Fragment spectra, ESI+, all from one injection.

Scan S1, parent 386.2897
> 33 %	71.0858 [C5H11+] 97.1012 [C7H13+] 99.0805 [C6H11O+] 125.0962 [C8H13O+] 203.1279 [C10H19O4+ loss of C11H21NO] 308.2576 [C19H34NO2+ loss of C2H6O3]
8–33 %	81.0700 [C6H9+] 83.0856 [C6H11+] 93.0699 [C7H9+] 107.0853 [C8H11+] 135.0803 [C9H11O+] 153.0910 [C9H13O2+] 277.2149
≤ 8 %	55.0546 [C4H7+] 69.0703 [C5H9+] 105.0699 [C8H9+] 109.1010 [C8H13+] 121.1008 [C9H13+]
Interpretation: Tentative composition C21H40NO5+. Another ion of the same compound would help confirm this. Elutes at 4.6 min.

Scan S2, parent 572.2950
> 33 %	104.1069 [C5H14NO+]
8–33 %	86.0965 [C5H12N+] 146.9818 [C2H5NaO4P+] 389.2279 513.2238 [C23H39NaO9P+ loss of C3H9N]
≤ 8 %	75.9118 355.6569
Interpretation: Tentative composition C26H48NNaO9P+. Elutes at 4.7 min.

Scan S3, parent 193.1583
> 33 %	81.0336 [C5H5O+ loss of C8H16] 81.0699 [C6H9+ loss of C7H12O] 95.0855 [C7H11+ loss of C6H10O] 119.0854 [C9H11+ loss of C4H10O] 133.1011 [C10H13+ loss of C3H8O] 135.0439 175.1481 [C13H19+ loss of H2O] 193.1587 [C13H21O+ (precursor)]
8–33 %	58.0655 67.0545 [C5H7+ loss of C8H14O] 91.0542 [C7H7+ loss of C6H14O] 93.0699 [C7H9+ loss of C6H12O] 95.0492 [C6H7O+ loss of C7H14] 105.0698 [C8H9+ loss of C5H12O] 107.0855 [C8H11+ loss of C5H10O] 109.1012 [C8H13+ loss of C5H8O] 147.1167 [C11H15+ loss of C2H6O] 149.1325 [C11H17+ loss of C2H4O]
Interpretation: C13H21O+; most likely C13H20O as [M+H]+. No structure assigned. Elutes at 4.7 min.

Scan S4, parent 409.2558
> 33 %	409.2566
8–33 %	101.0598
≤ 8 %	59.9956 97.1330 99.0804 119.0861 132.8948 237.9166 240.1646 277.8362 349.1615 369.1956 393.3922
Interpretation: By mass alone: 119.0861 C9H11+, 101.0598 C5H9O2+, 99.0804 C6H11O+. No formula scored well. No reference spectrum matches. Elutes at 4.7 min.

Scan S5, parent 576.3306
> 33 %	104.1070 [C5H14NO+] 184.0733 [C5H15NO4P+]
8–33 %	86.0965 [C5H12N+] 124.9998 [C2H6O4P+]
≤ 8 %	60.0812 117.0679 185.0773
Interpretation: C28H51NO9P+; most likely C28H50NO9P as [M+H]+. No structure assigned. Likely class: Glycerophospholipids. Elutes at 4.7 min.

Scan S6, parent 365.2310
> 33 %	365.2308 [C21H33O5+ (precursor)]
8–33 %	71.0857 [C5H11+] 99.0803 [C6H11O+] 193.1224 [C12H17O2+ loss of C9H16O3] 273.1848 [C18H25O2+ loss of C3H8O3]
≤ 8 %	57.0704 [C4H9+] 79.0545 [C6H7+] 85.0649 [C5H9O+] 93.0698 [C7H9+] 95.0492 [C6H7O+] 107.0492 [C7H7O+] 109.0649 [C7H9O+] 121.0651 [C8H9O+] 131.0853 [C10H11+] 135.0796 [C9H11O+] 165.0911 [C10H13O2+] 291.1952 [C18H27O3+ loss of C3H6O2] 315.1942 [C20H27O3+ loss of CH6O2]
Interpretation: Tentative composition C21H33O5+. This scan alone may not settle the call. Elutes at 4.7 min.

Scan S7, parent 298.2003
> 33 %	182.1173 [C10H16NO2+ loss of C6H12O2] 238.1802 [C14H24NO2+ loss of C2H4O2] 256.1908 [C14H26NO3+ loss of C2H2O]
8–33 %	109.1014 [C8H13+ loss of C8H15NO4] 136.1122 [C9H14N+ loss of C7H14O4] 165.0910 [C10H13O2+ loss of C6H15NO2] 298.1988 [C16H28NO4+ (precursor)]
≤ 8 %	56.9654 68.9812 82.9577 119.0855 [C9H11+ loss of C7H17NO4] 154.1225 [C9H16NO+ loss of C7H12O3] 178.1231 [C11H16NO+ loss of C5H12O3] 183.1025 [C10H15O3+ loss of C6H13NO] 206.1179 224.1289 [C12H18NO3+ loss of C4H10O] 280.1909 [C16H26NO3+ loss of H2O] 292.8393
Interpretation: Tentative composition C16H28NO4+. Elutes at 4.7 min.

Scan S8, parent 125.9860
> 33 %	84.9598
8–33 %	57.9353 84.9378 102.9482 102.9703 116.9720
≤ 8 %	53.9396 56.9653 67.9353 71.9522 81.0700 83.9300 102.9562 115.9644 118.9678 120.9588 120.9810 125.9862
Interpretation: Likely inorganic or metal-containing ion. Elutes at 4.8 min.

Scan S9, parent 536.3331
> 33 %	104.1070 [C5H14NO+] 184.0734 [C5H15NO4P+]
8–33 %	86.0966 [C5H12N+]
≤ 8 %	60.0812 [C3H10N+] 70.0698 81.0707 124.9997 [C2H6O4P+] 446.6769 518.3242 [C26H49NO7P+ loss of H2O]
Interpretation: Tentatively the lipid LPC 18:2;O (C26H50NO8P, [M+H]+). Elutes at 4.8 min.

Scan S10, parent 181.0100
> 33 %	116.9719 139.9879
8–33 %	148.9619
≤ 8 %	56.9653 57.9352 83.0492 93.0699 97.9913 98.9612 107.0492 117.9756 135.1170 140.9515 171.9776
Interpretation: Likely inorganic or metal-containing ion. Elutes at 4.8 min.

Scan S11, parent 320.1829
> 33 %	320.1835 [C16H27NNaO4+ (precursor)]
8–33 %	69.0702 [C5H9+] 115.0753 [C6H11O2+]
≤ 8 %	57.0340 [C3H5O+] 79.0543 [C6H7+] 81.0703 [C6H9+] 91.0541 [C7H7+] 93.0701 [C7H9+] 95.0493 [C6H7O+] 97.0650 [C6H9O+] 105.0699 [C8H9+] 107.0855 [C8H11+] 131.0855 [C10H11+ loss of C6H16NNaO4] 133.1007 [C10H13+ loss of C6H14NNaO4] 149.0963 [C10H13O+ loss of C6H14NNaO3] 159.0805 [C11H11O+ loss of C5H16NNaO3] 163.1125 [C11H15O+ loss of C5H12NNaO3] 301.2160
Interpretation: Tentative composition C16H27NNaO4+. This scan alone may not settle the call. Elutes at 4.8 min.

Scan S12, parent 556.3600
> 33 %	104.1069 [C5H14NO+] 184.0734 [C5H15NO4P+]
8–33 %	86.0966 [C5H12N+] 556.3634 [C26H55NO9P+ (precursor)]
≤ 8 %	60.0813 [C3H10N+] 85.9881 124.9996 [C2H6O4P+]
Interpretation: Tentatively the lipid LPC 18:0;O2 (C26H54NO9P, [M+H]+). Elutes at 4.8 min.

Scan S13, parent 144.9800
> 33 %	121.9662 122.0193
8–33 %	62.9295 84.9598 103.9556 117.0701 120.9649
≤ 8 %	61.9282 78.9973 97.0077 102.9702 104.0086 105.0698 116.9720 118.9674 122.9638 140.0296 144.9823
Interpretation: Likely inorganic or metal-containing ion. Elutes at 4.8 min.

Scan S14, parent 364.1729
> 33 %	364.1733 [C17H27NNaO6+ (precursor)]
8–33 %	162.1277 [C11H16N+] 304.1516 [C15H23NNaO4+ loss of C2H4O2]
≤ 8 %	67.0546 79.0543 [C6H7+] 81.0701 84.0809 [C5H10N+] 93.0699 [C7H9+] 106.0652 [C7H8N+] 107.0855 133.0882 135.1167 145.1014 [C11H13+] 163.1119 163.1308 244.1302 [C13H19NNaO2+ loss of C4H8O4] 291.1953 305.1551
Interpretation: Tentative composition C17H27NNaO6+. Elutes at 4.8 min.

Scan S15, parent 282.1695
> 33 %	162.1278 [C11H16N+ loss of C4H8O4]
8–33 %	79.0544 [C6H7+] 106.0652 [C7H8N+ loss of C8H16O4] 133.0887 145.1012 [C11H13+ loss of C4H11NO4]
≤ 8 %	84.0809 [C5H10N+ loss of C10H14O4] 92.0495 93.0700 [C7H9+ loss of C8H15NO4] 105.0698 107.0854 [C8H11+ loss of C7H13NO4] 117.0699 120.0807 [C8H10N+ loss of C7H14O4] 121.1012 134.0967 135.1169 [C10H15+ loss of C5H9NO4] 147.1042 163.1313 180.1386
Interpretation: C15H24NO4+; most likely C15H23NO4 as [M+H]+. No structure assigned. Likely class: Carboxylic acids and derivatives. Elutes at 4.8 min.

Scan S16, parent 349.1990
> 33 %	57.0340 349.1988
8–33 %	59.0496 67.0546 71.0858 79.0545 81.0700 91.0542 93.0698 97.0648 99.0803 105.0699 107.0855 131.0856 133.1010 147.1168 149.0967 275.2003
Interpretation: By mass alone: 149.0967 C10H13O+, 147.1168 C11H15+, 133.1010 C10H13+, 131.0856 C10H11+, 107.0855 C8H11+, 105.0699 C8H9+, 99.0803 C6H11O+, 97.0648 C6H9O+, 93.0698 C7H9+, 91.0542 C7H7+, 81.0700 C6H9+, 79.0545 C6H7+, 71.0858 C5H11+, 67.0546 C5H7+, 59.0496 C3H7O+, 57.0340 C3H5O+. Commonly read as 91.0542 (benzyl or tropylium), though other structures fit. No formula scored well. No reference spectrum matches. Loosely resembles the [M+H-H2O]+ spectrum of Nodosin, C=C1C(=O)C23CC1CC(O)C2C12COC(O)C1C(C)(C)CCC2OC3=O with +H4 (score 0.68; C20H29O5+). Elutes at 4.9 min.

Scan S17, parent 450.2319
> 33 %	105.0699 [C8H9+] 133.1012 [C10H13+]
8–33 %	91.0542 [C7H7+]
≤ 8 %	55.0547 79.0545 93.0697 106.0729 119.0852 [C9H11+] 131.0854 134.1046 151.1118 165.0909 193.1211 373.1852
Interpretation: Tentative composition C20H36NO10+. Another ion of the same compound would help confirm this. Elutes at 4.9 min.

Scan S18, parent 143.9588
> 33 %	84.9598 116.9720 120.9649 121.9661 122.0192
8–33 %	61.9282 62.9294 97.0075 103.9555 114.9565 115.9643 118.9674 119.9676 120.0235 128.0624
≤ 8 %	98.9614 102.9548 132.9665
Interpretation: Likely inorganic or metal-containing ion. Elutes at 4.9 min.

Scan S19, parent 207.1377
> 33 %	93.0698 [C7H9+ loss of C6H10O2] 115.9640 147.1167 [C11H15+ loss of C2H4O2]
8–33 %	79.0544 [C6H7+ loss of C7H12O2] 81.0700 [C6H9+ loss of C7H10O2] 84.9598 91.0542 [C7H7+ loss of C6H12O2] 105.0700 [C8H9+ loss of C5H10O2] 119.0855 [C9H11+ loss of C4H8O2] 125.9862 133.9747 143.9969 161.1327 [C12H17+ loss of CH2O2] 171.1166 [C13H15+ loss of 2 H2O] 189.1274 [C13H17O+ loss of H2O] 207.1380 [C13H19O2+ (precursor)]
≤ 8 %	109.0648 [C7H9O+ loss of C6H10O] 184.0020
Interpretation: The ion is C13H19O2+. Elutes at 4.9 min.

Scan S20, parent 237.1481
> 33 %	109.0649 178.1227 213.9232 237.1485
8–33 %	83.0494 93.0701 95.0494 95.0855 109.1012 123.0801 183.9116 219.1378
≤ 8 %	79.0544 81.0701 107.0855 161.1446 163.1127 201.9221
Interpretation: The ion is C14H21O3+. Much of the strong signal is not assigned to this ion. Elutes at 4.9 min.

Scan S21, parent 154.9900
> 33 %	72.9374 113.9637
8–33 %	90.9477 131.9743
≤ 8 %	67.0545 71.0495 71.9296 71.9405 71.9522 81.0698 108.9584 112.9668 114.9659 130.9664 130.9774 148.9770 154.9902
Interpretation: Likely inorganic or metal-containing ion. Elutes at 4.9 min.

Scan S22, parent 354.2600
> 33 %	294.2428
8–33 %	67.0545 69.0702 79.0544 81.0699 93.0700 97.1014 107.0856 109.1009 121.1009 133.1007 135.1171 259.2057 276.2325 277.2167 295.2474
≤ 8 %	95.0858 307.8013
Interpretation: By mass alone: 135.1171 C10H15+, 133.1007 C10H13+, 121.1009 C9H13+, 109.1009 C8H13+, 107.0856 C8H11+, 97.1014 C7H13+, 95.0858 C7H11+, 93.0700 C7H9+, 81.0699 C6H9+, 79.0544 C6H7+, 69.0702 C5H9+, 67.0545 C5H7+. No formula scored well. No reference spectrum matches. Elutes at 4.9 min.

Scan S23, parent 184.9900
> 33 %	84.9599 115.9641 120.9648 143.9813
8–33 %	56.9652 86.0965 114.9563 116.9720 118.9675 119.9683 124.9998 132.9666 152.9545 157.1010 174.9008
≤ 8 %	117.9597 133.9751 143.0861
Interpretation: Likely inorganic or metal-containing ion. Elutes at 4.9 min.

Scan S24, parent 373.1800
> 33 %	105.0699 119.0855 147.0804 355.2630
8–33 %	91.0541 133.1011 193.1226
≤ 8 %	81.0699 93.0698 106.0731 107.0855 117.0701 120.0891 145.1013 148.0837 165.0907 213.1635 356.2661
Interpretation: Ranked ion formulas (unconfirmed): C25H25O3+ 0.58. Under C25H25O3+: fragment formulas: 193.1226 C12H17O2+, 147.0804 C10H11O+, 145.1013 C11H13+, 133.1011 C10H13+, 119.0855 C9H11+, 105.0699 C8H9+, 93.0698 C7H9+, 91.0541 C7H7+. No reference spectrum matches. Elutes at 4.9 min.

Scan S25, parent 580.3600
> 33 %	104.1070 [C5H14NO+] 184.0731 [C5H15NO4P+]
8–33 %	86.0966 [C5H12N+]
≤ 8 %	50.9441 60.0814 [C3H10N+] 83.0490 [C5H7O+] 265.8479 310.6960 417.6805 565.6973
Interpretation: C28H55NO9P+; most likely C28H54NO9P as [M+H]+. No structure assigned. Likely class: Glycerophospholipids. Elutes at 4.9 min.

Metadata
Organism: Mus musculus
Instrument: Q Exactive
Preparation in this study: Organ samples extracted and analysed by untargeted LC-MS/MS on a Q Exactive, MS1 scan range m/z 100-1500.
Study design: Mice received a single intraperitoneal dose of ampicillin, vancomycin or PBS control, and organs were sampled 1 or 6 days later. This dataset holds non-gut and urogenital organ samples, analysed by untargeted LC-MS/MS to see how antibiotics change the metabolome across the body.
Run details: material: trachea; sex: female
Dataset: ABX 3D Mouse Plates 22-28
Tags: 3DMouse
Accession: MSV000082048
